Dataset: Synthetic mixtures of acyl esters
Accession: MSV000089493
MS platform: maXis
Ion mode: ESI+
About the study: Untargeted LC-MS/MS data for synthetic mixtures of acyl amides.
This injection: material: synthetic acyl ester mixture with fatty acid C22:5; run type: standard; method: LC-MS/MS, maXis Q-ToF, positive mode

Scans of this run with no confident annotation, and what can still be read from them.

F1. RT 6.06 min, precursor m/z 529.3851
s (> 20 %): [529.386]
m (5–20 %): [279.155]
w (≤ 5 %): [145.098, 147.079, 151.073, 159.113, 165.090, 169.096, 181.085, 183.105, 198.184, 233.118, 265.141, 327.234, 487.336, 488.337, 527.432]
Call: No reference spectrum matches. No confident formula. Neutral losses: C3H6 to 487.336.

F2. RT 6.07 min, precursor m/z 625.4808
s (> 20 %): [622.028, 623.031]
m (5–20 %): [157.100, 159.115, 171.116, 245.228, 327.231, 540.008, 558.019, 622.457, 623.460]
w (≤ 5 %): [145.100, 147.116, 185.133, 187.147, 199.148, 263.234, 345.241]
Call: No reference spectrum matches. No confident formula.

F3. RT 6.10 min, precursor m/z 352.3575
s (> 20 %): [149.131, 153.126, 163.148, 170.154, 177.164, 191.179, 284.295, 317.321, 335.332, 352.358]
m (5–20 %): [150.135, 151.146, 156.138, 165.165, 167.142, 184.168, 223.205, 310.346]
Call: Likely the lipid FA 23:1 amide (C23H45NO, [M+H]+). (p = 0.76)

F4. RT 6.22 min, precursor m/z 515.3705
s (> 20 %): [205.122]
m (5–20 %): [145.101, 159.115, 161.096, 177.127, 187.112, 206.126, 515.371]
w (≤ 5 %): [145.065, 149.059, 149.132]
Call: Tentative composition C30H52NaO5+. This ion alone may not settle the call. (p = 0.77)

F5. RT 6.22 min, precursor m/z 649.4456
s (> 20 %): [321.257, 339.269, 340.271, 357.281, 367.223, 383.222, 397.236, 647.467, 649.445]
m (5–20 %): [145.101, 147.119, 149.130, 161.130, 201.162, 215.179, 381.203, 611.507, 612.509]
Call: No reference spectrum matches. No confident formula.

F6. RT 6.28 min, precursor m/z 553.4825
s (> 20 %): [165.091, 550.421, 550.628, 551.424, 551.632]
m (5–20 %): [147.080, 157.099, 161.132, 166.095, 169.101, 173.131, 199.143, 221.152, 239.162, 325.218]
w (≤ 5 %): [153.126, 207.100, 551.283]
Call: Tentative composition C34H65O5+. This scan alone may not settle the call. Some main peaks are unassigned, so the spectrum may be mixed.

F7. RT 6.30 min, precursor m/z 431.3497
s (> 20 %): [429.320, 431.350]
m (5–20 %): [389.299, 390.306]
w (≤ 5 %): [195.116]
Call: Ion formula C26H48NaO3+; adduct and structure open. This ion alone may not settle the call.

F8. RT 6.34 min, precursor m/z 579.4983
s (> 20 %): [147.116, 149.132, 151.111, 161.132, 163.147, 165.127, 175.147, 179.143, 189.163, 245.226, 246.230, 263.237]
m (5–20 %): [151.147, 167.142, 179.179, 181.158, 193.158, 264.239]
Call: [M+H]+ of C36H66O5; a weak lead is CCCCCCC(O)CC=CCCCCCCCC(=O)OC(CC=CCCCCCCCC(=O)O)CCCCCC or something close to it. Class: Fatty Acyls. (p = 0.52).
Structure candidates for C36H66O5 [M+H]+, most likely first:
- 10% CCCCCCC(O)CC=CCCCCCCCC(=O)OC(CC=CCCCCCCCC(=O)O)CCCCCC
- 7% CCCCCCC(CC=CCCCCCCCC(=O)O)OC(CC=CCCCCCCCC(=O)O)CCCCCC
- 5% CCCCCC=CCC(CCCCCCCCC(=O)O)OC(CC=CCCCCC)CCCCCCCCC(=O)O
- 4% 10-[(Z)-10-hydroxyoctadec-12-enoyl]oxyoctadec-12-enoic acid, CCCCCC=CCC(O)CCCCCCCCC(=O)OC(CC=CCCCCC)CCCCCCCCC(=O)O
- 3% CCCCCC=CCCC(CCCCCCCC(=O)O)OC(CCC=CCCCCC)CCCCCCCC(=O)O
- 71% other

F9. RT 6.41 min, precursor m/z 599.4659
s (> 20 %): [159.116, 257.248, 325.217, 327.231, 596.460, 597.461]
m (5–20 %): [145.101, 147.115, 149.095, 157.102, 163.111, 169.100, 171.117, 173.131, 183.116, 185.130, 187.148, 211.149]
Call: Tentative composition C38H63O5+.

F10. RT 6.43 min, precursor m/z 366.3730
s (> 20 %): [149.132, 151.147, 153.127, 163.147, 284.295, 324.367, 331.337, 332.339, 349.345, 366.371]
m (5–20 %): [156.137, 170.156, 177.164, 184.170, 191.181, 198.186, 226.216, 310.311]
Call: Ion formula C24H48NO+; adduct and structure open. This scan alone may not settle the call.

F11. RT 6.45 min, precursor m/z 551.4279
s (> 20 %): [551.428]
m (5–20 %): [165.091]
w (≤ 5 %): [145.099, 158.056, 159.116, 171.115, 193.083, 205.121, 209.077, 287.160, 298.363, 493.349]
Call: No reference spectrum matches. Candidate ion formulas, none certain: C31H60NaO6+ (score 0.17, explains 85%).

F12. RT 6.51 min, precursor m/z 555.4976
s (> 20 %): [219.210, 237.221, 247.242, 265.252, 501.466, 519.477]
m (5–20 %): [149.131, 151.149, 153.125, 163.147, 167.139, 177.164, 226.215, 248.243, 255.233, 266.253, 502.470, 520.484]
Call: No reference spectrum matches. Candidate ion formulas, none certain: C34H67O5+ (score 0.80, explains 54%). Top candidate: [M+H]+ of C34H66O5. Low-mass fragments fit 163.147 C12H19+.

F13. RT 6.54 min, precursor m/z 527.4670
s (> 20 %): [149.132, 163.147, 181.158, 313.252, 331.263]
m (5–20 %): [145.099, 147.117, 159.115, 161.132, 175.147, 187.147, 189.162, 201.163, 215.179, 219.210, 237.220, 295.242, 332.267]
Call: Ion C32H63O5+, likely [M+H]+ of C32H62O5; structure open. This scan alone may not settle the call. (p = 0.71)

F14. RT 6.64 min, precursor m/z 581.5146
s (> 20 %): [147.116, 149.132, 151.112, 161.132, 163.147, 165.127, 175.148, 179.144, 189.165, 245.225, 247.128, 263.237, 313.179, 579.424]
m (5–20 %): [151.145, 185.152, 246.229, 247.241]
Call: Ion formula C36H69O5+; adduct and structure open. (p = 0.98)

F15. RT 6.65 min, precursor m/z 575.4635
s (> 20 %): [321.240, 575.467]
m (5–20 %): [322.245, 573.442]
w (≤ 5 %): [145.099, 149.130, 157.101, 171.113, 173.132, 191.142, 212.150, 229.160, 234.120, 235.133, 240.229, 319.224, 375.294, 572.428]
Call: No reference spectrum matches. No confident formula.

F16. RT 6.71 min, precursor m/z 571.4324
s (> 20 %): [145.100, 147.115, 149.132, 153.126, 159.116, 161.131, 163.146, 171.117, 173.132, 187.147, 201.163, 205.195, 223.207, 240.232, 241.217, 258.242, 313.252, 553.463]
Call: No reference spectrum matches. No confident formula. Low-mass fragments fit 149.132 C11H17+.

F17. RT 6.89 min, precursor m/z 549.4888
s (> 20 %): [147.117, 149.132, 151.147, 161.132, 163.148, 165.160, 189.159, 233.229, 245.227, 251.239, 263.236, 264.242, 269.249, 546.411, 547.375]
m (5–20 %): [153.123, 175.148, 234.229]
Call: Ion formula C35H65O4+; adduct and structure open.

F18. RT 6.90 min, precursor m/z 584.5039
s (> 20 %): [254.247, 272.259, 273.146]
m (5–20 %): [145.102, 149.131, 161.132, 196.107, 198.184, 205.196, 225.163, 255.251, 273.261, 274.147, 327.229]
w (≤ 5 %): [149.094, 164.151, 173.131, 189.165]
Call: Tentative composition C38H66NO3+. Class: Sphingolipids. (p = 0.81)

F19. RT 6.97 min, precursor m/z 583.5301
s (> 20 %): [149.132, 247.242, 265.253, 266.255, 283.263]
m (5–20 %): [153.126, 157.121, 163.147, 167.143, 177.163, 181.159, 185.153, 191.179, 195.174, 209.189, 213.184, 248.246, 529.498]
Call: [M+H]+ of C36H70O5; a weak lead is 12-(12-hydroxyoctadecanoyloxy)octadecanoic acid, CCCCCCC(O)CCCCCCCCCCC(=O)OC(CCCCCC)CCCCCCCCCCC(=O)O or something close to it. Class: Fatty Acyls. (p = 0.52).
Structure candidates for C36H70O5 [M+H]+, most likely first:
- 23% 12-(12-hydroxyoctadecanoyloxy)octadecanoic acid, CCCCCCC(O)CCCCCCCCCCC(=O)OC(CCCCCC)CCCCCCCCCCC(=O)O
- 8% 12-(7-hydroxyoctadecanoyloxy)octadecanoic acid, CCCCCCCCCCCC(O)CCCCCC(=O)OC(CCCCCC)CCCCCCCCCCC(=O)O
- 8% 2-(12-hydroxyoctadecanoyloxy)octadecanoic acid, CCCCCCCCCCCCCCCCC(OC(=O)CCCCCCCCCCC(O)CCCCCC)C(=O)O
- 4% 2-(18-hydroxyoctadecanoyloxy)octadecanoic acid, CCCCCCCCCCCCCCCCC(OC(=O)CCCCCCCCCCCCCCCCCO)C(=O)O
- 57% other

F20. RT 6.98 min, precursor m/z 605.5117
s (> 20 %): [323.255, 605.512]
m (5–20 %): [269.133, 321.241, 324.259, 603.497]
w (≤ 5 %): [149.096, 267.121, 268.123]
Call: [M+Na]+ of C36H70O5; a weak lead is 12-(12-hydroxyoctadecanoyloxy)octadecanoic acid, CCCCCCC(O)CCCCCCCCCCC(=O)OC(CCCCCC)CCCCCCCCCCC(=O)O or something close to it. Class: Fatty Acyls. This ion alone may not settle the call. (p = 0.51)

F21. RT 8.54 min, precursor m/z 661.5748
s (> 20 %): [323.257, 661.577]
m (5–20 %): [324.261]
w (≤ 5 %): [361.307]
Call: Tentative composition C42H77O5+.
